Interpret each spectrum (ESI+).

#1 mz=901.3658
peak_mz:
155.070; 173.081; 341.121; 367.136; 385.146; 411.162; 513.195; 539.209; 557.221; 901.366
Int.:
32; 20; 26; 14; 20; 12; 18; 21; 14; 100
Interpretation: Unassigned. It comes off at 4.7 min.

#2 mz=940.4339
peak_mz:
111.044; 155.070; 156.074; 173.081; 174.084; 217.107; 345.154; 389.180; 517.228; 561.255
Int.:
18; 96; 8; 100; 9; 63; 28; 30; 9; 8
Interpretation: Low-mass fragments fit 111.044 C6H7O2+. It comes off at 4.7 min.

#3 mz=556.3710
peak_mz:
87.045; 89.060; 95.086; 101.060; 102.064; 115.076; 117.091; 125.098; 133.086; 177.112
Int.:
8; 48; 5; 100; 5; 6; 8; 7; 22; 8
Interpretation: Low-mass fragments fit 117.091 C6H13O2+, 115.076 C6H11O2+, 101.060 C5H9O2+, 89.060 C4H9O2+, 87.045 C4H7O2+. Possible markers: 89.060 (polyethylene glycol unit). It comes off at 4.7 min.

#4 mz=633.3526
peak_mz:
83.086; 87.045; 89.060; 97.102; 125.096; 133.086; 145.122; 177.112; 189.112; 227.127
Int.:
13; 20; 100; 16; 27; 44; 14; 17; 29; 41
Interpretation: Low-mass fragments fit 125.096 C8H13O+, 97.102 C7H13+, 89.060 C4H9O2+, 87.045 C4H7O2+, 83.086 C6H11+. Possible markers: 89.060 (polyethylene glycol unit). It comes off at 4.7 min.

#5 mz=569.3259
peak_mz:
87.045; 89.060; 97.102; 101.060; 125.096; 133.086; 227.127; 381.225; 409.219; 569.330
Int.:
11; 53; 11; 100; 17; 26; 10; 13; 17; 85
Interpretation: Low-mass fragments fit 125.096 C8H13O+, 101.060 C5H9O2+, 97.102 C7H13+, 89.060 C4H9O2+, 87.045 C4H7O2+. Possible markers: 89.060 (polyethylene glycol unit). It comes off at 4.7 min.

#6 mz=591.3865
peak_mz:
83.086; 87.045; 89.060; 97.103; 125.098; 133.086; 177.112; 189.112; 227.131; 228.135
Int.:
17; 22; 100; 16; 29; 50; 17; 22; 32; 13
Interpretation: Low-mass fragments fit 89.060 C4H9O2+, 87.045 C4H7O2+, 83.086 C6H11+. Possible markers: 89.060 (polyethylene glycol unit). It comes off at 4.7 min.

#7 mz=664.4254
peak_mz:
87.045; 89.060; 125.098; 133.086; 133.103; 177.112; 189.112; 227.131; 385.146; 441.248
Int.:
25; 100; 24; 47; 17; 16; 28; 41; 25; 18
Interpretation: Low-mass fragments fit 89.060 C4H9O2+, 87.045 C4H7O2+. Possible markers: 89.060 (polyethylene glycol unit). It comes off at 4.7 min.

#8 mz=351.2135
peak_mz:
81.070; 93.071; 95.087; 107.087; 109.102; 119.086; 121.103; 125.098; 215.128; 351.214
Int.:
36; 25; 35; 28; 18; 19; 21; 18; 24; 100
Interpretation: Ion formula probably C18H32NaO5+. Some main peaks are unassigned, so the spectrum may be mixed. It comes off at 4.7 min.

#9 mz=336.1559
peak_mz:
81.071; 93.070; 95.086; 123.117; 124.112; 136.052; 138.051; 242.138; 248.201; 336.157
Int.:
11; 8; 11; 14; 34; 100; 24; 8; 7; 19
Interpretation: Formula candidates: C16H22N3O5+, score 0.14. Low-mass fragments fit 124.112 C8H14N+, 123.117 C9H15+, 95.086 C7H11+, 93.070 C7H9+, 81.071 C6H9+. It comes off at 4.8 min.

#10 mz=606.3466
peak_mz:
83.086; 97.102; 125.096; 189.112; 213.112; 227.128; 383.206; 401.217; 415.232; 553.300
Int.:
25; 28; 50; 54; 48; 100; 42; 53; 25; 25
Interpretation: Ion formula probably C29H52NO12+. It comes off at 4.8 min.
Annotated peaks: m/z 83.086 C6H11+ | m/z 97.102 C7H13+ | m/z 125.096 C8H13O+ | m/z 189.112 C9H17O4+ | m/z 213.112 C11H17O4+ | m/z 227.128 C12H19O4+ | m/z 383.206 C20H31O7+ | m/z 401.217 C20H33O8+ | m/z 415.232 C21H35O8+ | m/z 553.300 C29H45O10+ (loss of 2 H2O + NH3)

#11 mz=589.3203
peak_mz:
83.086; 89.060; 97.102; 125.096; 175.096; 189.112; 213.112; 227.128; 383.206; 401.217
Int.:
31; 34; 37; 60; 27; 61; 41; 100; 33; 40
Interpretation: Ion formula probably C29H49O12+. It comes off at 4.8 min.
Annotated peaks: m/z 83.086 C6H11+ | m/z 89.060 C4H9O2+ | m/z 97.102 C7H13+ | m/z 125.096 C8H13O+ | m/z 175.096 C8H15O4+ | m/z 189.112 C9H17O4+ | m/z 213.112 C11H17O4+ | m/z 227.128 C12H19O4+ | m/z 383.206 C20H31O7+ | m/z 401.217 C20H33O8+

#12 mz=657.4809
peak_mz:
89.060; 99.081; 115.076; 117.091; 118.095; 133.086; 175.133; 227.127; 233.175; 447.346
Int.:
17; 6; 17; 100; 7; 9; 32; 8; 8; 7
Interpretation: Likely PPG (11), CC(O)COC(C)COC(C)COC(C)COC(C)COC(C)COC(C)COC(C)COC(C)COC(C)COC(C)CO (C33H68O12, [M+H]+). This scan alone may not settle the call. (p = 0.71). It comes off at 4.8 min.
Ranked candidates for C33H68O12 [M+H]+: PPG (11), CC(O)COC(C)COC(C)COC(C)COC(C)COC(C)COC(C)COC(C)COC(C)COC(C)COC(C)CO (71%) | not listed (29%)
Annotated peaks: m/z 89.060 C4H9O2+ | m/z 99.081 C6H11O+ | m/z 115.076 C6H11O2+ | m/z 117.091 C6H13O2+ | m/z 175.133 C9H19O3+ | m/z 233.175 C12H25O4+

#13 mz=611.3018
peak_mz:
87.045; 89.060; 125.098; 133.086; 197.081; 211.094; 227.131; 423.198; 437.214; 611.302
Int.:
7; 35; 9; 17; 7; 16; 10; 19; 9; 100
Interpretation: Ion formula probably C29H48NaO12+. It comes off at 4.8 min.
Annotated peaks: m/z 87.045 C4H7O2+ | m/z 89.060 C4H9O2+ | m/z 197.081 C10H13O4+ | m/z 211.094 C9H16NaO4+ | m/z 423.198 C20H32NaO8+ | m/z 437.214 C21H34NaO8+ | m/z 611.302 precursor

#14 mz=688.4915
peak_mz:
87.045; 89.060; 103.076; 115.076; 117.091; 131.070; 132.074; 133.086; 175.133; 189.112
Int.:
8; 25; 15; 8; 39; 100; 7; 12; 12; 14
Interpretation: Formula candidates: C37H71NO8P+, score 0.63. If right, neutral C37H70NO8P, [M+H]+. If C37H71NO8P+: fragments: 189.112 C9H17O4+, 175.133 C9H19O3+, 131.070 C6H11O3+, 117.091 C6H13O2+, 115.076 C6H11O2+, 103.076 C5H11O2+, 87.045 C4H7O2+. It comes off at 4.8 min.

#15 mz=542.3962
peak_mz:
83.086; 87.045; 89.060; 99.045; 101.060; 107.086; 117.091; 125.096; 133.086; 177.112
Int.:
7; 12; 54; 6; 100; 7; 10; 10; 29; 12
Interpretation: Low-mass fragments fit 125.096 C8H13O+, 117.091 C6H13O2+, 107.086 C8H11+, 101.060 C5H9O2+, 99.045 C5H7O2+, 89.060 C4H9O2+, 87.045 C4H7O2+, 83.086 C6H11+. Possible markers: 89.060 (polyethylene glycol unit). It comes off at 4.8 min.

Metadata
Listed for the study as a whole: Homo sapiens, environmental samples
Mass spectrometer: Orbitrap (Q-Exactive)
Study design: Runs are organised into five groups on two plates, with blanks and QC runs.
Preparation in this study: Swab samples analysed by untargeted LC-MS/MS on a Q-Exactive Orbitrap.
Material: swab
